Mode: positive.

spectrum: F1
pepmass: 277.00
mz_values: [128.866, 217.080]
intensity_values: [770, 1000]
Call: Reads as inorganic or metal-containing ion. A better scan would help confirm this. It comes off at 7.4 min.

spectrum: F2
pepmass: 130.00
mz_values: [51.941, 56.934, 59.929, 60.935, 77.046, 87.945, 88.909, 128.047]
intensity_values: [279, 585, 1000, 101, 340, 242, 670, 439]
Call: Reads as inorganic or metal-containing ion. A better scan would help confirm this. It comes off at 7.4 min.

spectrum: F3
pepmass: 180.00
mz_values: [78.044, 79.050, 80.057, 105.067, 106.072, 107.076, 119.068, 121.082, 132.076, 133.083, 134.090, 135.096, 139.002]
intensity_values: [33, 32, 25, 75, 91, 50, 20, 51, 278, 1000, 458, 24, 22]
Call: Reads as inorganic or metal-containing ion. A better scan would help confirm this. It comes off at 7.4 min.

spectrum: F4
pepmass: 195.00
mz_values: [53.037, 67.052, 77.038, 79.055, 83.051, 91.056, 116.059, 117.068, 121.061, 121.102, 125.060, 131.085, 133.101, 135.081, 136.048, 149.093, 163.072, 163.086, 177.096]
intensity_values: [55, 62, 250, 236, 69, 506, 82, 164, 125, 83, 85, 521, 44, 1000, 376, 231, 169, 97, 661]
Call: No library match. Formula: undetermined. It comes off at 7.4 min.

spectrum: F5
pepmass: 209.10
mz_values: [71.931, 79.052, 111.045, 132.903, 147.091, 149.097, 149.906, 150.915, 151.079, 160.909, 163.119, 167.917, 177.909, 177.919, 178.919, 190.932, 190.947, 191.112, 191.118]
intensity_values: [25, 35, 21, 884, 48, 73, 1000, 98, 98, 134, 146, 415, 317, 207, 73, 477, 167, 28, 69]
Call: Reads as inorganic or metal-containing ion. It comes off at 7.4 min.

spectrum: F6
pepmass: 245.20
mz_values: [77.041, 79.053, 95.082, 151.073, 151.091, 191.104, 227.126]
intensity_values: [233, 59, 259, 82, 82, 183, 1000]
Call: Reads as inorganic or metal-containing ion. A better scan would help confirm this. It comes off at 7.4 min.

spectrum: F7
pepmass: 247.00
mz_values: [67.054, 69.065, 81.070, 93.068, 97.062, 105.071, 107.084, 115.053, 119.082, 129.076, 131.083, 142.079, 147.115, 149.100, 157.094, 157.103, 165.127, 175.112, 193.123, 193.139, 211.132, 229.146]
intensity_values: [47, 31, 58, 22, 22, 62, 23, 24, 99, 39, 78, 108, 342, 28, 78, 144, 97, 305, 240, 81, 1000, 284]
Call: Reads as inorganic or metal-containing ion. A better scan would help confirm this. It comes off at 7.4 min.

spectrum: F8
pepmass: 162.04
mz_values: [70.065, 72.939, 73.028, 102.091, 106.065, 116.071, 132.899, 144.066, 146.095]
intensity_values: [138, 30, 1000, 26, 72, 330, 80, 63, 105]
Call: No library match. Formula: undetermined. It comes off at 7.4 min.

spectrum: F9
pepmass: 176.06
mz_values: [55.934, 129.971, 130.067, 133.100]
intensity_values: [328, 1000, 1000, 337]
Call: Reads as inorganic or metal-containing ion. A better scan would help confirm this. It comes off at 7.4 min.

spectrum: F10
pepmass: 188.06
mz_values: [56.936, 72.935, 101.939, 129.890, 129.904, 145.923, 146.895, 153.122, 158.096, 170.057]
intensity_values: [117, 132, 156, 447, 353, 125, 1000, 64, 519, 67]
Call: Reads as inorganic or metal-containing ion. A better scan would help confirm this. It comes off at 7.4 min.

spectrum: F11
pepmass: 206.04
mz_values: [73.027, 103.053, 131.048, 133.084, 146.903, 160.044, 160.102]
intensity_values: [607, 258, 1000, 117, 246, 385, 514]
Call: Reads as inorganic or metal-containing ion. A better scan would help confirm this. It comes off at 7.4 min.

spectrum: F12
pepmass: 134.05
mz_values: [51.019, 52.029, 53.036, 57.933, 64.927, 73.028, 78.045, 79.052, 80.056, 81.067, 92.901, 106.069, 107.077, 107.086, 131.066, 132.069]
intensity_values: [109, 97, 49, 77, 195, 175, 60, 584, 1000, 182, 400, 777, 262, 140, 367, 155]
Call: Reads as inorganic or metal-containing ion. A better scan would help confirm this. It comes off at 7.4 min.

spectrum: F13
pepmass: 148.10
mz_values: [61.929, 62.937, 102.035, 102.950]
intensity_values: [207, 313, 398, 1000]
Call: Reads as inorganic or metal-containing ion. A better scan would help confirm this. It comes off at 7.4 min.

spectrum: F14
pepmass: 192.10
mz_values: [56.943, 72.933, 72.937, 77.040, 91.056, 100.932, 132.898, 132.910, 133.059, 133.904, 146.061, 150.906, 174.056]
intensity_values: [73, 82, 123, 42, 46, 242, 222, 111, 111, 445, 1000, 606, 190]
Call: Reads as inorganic or metal-containing ion. A better scan would help confirm this. The spectrum may be mixed. It comes off at 7.4 min.

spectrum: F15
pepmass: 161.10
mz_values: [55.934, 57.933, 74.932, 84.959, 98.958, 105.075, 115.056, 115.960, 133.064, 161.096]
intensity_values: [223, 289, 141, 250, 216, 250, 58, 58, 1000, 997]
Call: Reads as inorganic or metal-containing ion. A better scan would help confirm this. It comes off at 7.4 min.

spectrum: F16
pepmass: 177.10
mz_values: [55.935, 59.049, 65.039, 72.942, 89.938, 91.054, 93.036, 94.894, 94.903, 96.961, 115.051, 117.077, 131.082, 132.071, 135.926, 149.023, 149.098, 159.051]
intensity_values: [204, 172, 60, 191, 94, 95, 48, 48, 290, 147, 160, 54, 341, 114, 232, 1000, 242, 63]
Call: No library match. Formula: undetermined. Small ions: 131.082 C5H11N2O2+, 59.049 C3H7O+. It comes off at 7.4 min.

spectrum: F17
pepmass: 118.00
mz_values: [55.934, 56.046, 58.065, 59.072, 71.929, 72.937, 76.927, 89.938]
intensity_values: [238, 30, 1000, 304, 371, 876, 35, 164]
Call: Reads as inorganic or metal-containing ion. It comes off at 7.4 min.

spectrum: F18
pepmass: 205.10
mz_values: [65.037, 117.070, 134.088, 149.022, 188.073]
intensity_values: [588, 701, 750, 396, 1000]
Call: Reads as inorganic or metal-containing ion. A better scan would help confirm this. It comes off at 7.4 min.

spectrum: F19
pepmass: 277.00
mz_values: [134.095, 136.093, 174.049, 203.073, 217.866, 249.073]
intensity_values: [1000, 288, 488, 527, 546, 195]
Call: Reads as inorganic or metal-containing ion. A better scan would help confirm this. It comes off at 7.4 min.

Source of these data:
Organism or sample type: Mus musculus
MS platform: ABI Sciex 5600 TripleTOF
Study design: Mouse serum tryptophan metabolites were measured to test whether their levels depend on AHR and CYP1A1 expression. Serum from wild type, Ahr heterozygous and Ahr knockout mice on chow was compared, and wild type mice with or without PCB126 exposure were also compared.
Treatment: none (chow diet)
Genotype: wild type
Material: serum
This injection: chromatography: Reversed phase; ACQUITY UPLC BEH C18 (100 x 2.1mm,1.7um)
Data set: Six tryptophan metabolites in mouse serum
